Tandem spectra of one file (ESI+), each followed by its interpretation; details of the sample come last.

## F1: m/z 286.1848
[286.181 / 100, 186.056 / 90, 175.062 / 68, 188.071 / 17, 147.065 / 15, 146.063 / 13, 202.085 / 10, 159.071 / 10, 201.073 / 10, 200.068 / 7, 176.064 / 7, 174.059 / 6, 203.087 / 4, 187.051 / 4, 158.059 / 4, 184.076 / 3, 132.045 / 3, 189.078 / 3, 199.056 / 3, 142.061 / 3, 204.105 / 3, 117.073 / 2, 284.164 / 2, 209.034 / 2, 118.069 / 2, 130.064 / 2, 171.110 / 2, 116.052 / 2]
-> Reads as calcium adduct ion (CaC15H29NNa+). Eluted at 7.4 min.

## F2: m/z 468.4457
[311.298 / 100 [C20H39O2+ loss of C9H19NO], 368.354 / 94 [C23H46NO2+ loss of C6H12O], 369.361 / 53, 312.298 / 26, 172.116 / 21, 328.320 / 18 [C20H42NO2+ loss of C9H16O], 329.334 / 16, 102.090 / 12 [C5H12NO+], 313.308 / 12 [C20H41O2+ loss of C9H17NO], 370.355 / 10, 184.174 / 9, 116.056 / 8, 330.332 / 8, 204.061 / 8, 215.124 / 7, 273.101 / 7, 312.090 / 7, 85.100 / 6 [C6H13+], 280.097 / 6, 395.396 / 6, 267.271 / 6 [C18H35O+], 268.026 / 6, 466.379 / 6, 287.182 / 5, 465.366 / 5]
-> Best ion formula, uncertain: C29H58NO3+. This scan alone may not settle the call. Eluted at 7.5 min.

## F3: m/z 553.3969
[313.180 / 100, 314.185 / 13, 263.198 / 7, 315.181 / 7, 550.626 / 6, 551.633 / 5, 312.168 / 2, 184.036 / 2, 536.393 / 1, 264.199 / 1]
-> Likely formula C30H58O5S ([M+Na]+, ion C30H58NaO5S+). Eluted at 7.7 min.
Chance of each structure for C30H58O5S [M+Na]+: Didodecyl 3,3'-sulphinylbispropionate, CCCCCCCCCCCCOC(=O)CC[S+]([O-])CCC(=O)OCCCCCCCCCCCC (37%) | not listed (63%)

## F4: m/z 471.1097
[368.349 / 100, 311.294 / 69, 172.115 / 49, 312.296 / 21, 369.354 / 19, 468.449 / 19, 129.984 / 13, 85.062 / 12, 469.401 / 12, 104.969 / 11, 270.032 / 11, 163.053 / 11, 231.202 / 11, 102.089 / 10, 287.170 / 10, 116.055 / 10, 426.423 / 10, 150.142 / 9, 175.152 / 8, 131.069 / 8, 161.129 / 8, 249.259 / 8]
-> Best ion formula, uncertain: C26H16N4NaO4+. Another ion of the same compound would help confirm this. Much of the strong signal is not assigned to this ion. Eluted at 7.8 min.

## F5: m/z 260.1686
[260.165 / 100 [C16H22NO2+ precursor], 175.063 / 48, 186.060 / 10, 147.068 / 10, 258.157 / 6, 176.070 / 6 [C10H10NO2+ loss of C6H12], 146.061 / 5 [C9H8NO+ loss of C7H14O], 159.069 / 4, 144.043 / 3 [C9H6NO+ loss of C7H16O], 104.050 / 3 [C7H6N+ loss of C9H16O2], 148.072 / 3, 188.074 / 3, 235.086 / 3, 242.106 / 3, 172.062 / 3, 154.064 / 2, 187.061 / 2, 230.109 / 2, 131.069 / 2, 200.091 / 2, 202.084 / 2 [C12H12NO2+ loss of C4H10]]
-> Likely formula C16H21NO2 ([M+H]+, ion C16H22NO2+). Eluted at 8.2 min.
Chance of each structure for C16H21NO2 [M+H]+: 2-heptyl-3-hydroxy-4(1H)-Quinolone, CCCCCCCc1nc2ccccc2c(O)c1O (24%) | not listed (76%)

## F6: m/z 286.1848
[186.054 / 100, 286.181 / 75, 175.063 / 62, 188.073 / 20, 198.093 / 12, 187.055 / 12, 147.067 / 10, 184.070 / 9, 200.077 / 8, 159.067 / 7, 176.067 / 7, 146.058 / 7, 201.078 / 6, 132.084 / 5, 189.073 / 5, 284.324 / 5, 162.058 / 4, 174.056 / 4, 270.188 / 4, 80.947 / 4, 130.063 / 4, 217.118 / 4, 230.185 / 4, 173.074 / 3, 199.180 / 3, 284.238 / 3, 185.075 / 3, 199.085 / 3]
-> Reads as calcium adduct ion (CaC15H29NNa+). Eluted at 8.4 min.

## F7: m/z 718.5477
[577.521 / 100 [C37H69O4+ loss of C2H8NO4P], 578.523 / 37, 95.087 / 20 [C7H11+], 85.100 / 17 [C6H13+], 313.280 / 16, 109.103 / 14 [C8H13+], 240.226 / 12, 579.536 / 12 [C37H71O4+ loss of C2H6NO4P], 575.504 / 11 [C37H67O4+ loss of C2H10NO4P], 239.245 / 11, 570.290 / 10, 265.255 / 10 [C18H33O+], 282.277 / 9 [C18H36NO+], 716.450 / 9, 81.069 / 8 [C6H9+], 418.238 / 7, 209.200 / 7, 145.993 / 7, 248.234 / 6 [C17H30N+], 149.144 / 6, 338.139 / 6, 115.110 / 6, 177.158 / 6, 445.280 / 6, 515.245 / 6, 321.278 / 5 [C21H37O2+], 577.795 / 5, 576.511 / 4]
-> Likely formula C39H76NO8P ([M+H]+, ion C39H77NO8P+). This scan alone may not settle the call. Eluted at 8.7 min.

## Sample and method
Organism: Pseudomonas aeruginosa
MS platform: microTOF LC
Preparation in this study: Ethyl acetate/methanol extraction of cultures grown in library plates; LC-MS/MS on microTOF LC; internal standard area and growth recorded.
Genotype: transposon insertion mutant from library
Extract: ethyl acetate/methanol
Strain: PA14
Study: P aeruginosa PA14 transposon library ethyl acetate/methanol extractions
Tags: proteomics
Repository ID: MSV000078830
